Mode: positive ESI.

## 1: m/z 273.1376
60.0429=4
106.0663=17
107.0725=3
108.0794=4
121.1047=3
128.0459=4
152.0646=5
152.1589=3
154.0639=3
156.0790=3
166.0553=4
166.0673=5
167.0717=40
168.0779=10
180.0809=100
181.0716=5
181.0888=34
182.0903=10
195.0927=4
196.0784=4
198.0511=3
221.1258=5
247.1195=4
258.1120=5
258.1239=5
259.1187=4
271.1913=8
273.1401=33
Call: Ion C19H17N2+, likely [M+H]+ of C19H16N2; structure open. A better scan would help confirm this. Confidence 0.74. Retention 747 s.

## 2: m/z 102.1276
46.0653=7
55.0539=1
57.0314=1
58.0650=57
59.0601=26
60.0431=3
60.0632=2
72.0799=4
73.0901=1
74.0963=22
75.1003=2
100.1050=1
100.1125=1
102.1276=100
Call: Losses from the precursor: C2H4 to 74.0963, C4H8 to 46.0653. Fragments: 74.0963 C4H12N+, 72.0799 C4H10N+, 58.0650 C3H8N+, 46.0653 C2H8N+. Likely Triethylamine, CCN(CC)CC (C6H15N, [M+H]+). Confidence 0.82. Retention 748 s.
Chance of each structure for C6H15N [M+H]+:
  Triethylamine, CCN(CC)CC, p=0.82
  not listed, p=0.18

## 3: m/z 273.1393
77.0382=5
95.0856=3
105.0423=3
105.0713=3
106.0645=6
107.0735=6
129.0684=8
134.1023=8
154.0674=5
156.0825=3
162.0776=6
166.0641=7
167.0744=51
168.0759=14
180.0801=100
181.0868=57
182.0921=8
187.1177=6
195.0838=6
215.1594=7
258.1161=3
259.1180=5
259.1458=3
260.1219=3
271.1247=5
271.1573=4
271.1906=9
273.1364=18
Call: Ion formula probably C19H17N2+. A better scan would help confirm this. Retention 748 s.

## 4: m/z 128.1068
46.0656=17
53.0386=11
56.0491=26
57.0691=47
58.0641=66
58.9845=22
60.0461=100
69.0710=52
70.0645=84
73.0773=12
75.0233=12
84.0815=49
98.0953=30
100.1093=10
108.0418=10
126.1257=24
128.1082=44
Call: Main product ions: 84.0815 C5H10N+, 70.0645 C4H8N+, 58.0641 C3H8N+. Ion C7H14NO+, likely [M+H]+ of C7H13NO; structure open. Confidence 0.88. Retention 748 s.

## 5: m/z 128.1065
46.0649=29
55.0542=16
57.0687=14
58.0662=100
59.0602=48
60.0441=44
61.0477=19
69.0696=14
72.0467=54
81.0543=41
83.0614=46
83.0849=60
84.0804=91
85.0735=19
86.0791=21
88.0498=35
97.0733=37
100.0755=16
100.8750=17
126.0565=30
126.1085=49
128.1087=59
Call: Losses from the precursor: C2H4 to 100.0755, CH3NO to 83.0849, C5H8 to 60.0441. Peaks explained: 84.0804 C5H10N+, 83.0849 C6H11+. Ion formula probably C7H14NO+. Retention 749 s.

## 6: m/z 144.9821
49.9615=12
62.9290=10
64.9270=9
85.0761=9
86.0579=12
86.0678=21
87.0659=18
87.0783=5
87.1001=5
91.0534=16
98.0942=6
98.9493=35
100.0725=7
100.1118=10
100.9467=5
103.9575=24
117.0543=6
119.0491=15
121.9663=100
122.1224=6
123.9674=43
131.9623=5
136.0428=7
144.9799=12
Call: Likely inorganic or metal-containing ion. Confidence 0.80. Retention 749 s.

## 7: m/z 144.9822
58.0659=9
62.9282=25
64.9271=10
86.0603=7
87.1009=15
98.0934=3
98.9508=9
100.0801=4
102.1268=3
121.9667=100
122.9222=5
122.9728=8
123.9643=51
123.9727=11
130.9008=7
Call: Likely inorganic or metal-containing ion. Confidence 0.80. Retention 750 s.

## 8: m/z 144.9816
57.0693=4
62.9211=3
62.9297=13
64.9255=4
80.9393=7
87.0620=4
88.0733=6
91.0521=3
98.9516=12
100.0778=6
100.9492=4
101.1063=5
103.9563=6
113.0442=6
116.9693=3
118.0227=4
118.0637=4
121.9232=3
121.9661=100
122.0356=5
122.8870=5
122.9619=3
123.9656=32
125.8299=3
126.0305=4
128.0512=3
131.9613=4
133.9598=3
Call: Likely inorganic or metal-containing ion. Confidence 0.80. Retention 752 s.

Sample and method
Sample origin: Dictyotales
Mass spectrometer: UHPLC-ESI-MS qTof
Preparation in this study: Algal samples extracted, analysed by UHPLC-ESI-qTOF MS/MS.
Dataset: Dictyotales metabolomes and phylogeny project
